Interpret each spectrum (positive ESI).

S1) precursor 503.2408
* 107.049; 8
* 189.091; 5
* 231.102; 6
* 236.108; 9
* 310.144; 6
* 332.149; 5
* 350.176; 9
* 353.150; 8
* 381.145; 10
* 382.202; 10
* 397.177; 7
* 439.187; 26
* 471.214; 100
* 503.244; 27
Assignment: Neutral losses: CH4O to 471.214. By mass alone: 107.049 C7H7O+. Formula: undetermined. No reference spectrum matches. RT = 5.9 min

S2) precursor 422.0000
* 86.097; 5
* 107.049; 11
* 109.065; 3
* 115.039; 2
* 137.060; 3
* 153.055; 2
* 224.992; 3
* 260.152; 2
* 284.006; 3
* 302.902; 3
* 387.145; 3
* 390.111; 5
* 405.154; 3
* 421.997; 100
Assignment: By mass alone: 153.055 C8H9O3+, 137.060 C8H9O2+, 115.039 C5H7O3+, 109.065 C7H9O+, 107.049 C7H7O+, 86.097 C5H12N+. Formula: undetermined. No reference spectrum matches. RT = 6.0 min

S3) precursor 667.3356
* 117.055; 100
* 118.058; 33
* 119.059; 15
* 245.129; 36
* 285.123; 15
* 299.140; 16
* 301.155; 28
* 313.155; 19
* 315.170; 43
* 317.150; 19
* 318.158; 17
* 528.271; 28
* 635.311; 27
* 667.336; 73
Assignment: Neutral losses: CH4O to 635.311. By mass alone: 117.055 C5H9O3+. Ranked ion formulas (unconfirmed): C38H48N2NaO7+ (score 0.19, explains 90%). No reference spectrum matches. RT = 6.0 min

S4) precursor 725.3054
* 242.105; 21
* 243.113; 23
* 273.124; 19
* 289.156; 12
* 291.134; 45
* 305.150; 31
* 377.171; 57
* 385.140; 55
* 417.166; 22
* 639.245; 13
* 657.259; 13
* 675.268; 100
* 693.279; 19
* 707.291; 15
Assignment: Neutral losses: CH4O to 693.279. Ranked ion formulas (unconfirmed): C34H50N2O13P+ (score 0.09, explains 96%). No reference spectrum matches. RT = 6.0 min

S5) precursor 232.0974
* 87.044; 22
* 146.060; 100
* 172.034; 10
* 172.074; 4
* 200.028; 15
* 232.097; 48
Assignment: Ion formula probably C13H14NO3+. RT = 6.0 min.
Fragment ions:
m/z 232.097 precursor
m/z 146.060 C9H8NO+ (loss of C4H6O2)
m/z 87.044 C4H7O2+

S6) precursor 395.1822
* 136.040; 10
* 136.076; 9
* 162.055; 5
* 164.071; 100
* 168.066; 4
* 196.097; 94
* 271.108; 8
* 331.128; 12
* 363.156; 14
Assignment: Neutral losses: CH4O to 363.156. By mass alone: 136.076 C8H10NO+. Ranked ion formulas (unconfirmed): C19H27N2O7+ (score 0.30, explains 89%). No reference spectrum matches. RT = 6.0 min

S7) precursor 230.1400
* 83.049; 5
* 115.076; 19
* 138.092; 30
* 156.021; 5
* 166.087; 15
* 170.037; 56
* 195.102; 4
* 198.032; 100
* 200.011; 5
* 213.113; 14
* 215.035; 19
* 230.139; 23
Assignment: The ion is C11H20NO4+. Some main peaks are unassigned, so the spectrum may be mixed. RT = 6.0 min

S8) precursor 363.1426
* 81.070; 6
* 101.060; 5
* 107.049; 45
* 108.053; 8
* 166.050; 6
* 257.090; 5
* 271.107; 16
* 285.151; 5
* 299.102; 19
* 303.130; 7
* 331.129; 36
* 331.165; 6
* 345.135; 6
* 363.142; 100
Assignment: By mass alone: 107.049 C7H7O+, 101.060 C5H9O2+, 81.070 C6H9+. Formula: undetermined. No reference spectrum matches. RT = 6.0 min

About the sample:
Source given for the study: environmental samples
MS platform: Q Exactive
Material: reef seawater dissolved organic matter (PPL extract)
Setting: coral reef, Moorea
Extract: solid-phase extraction (PPL)
Data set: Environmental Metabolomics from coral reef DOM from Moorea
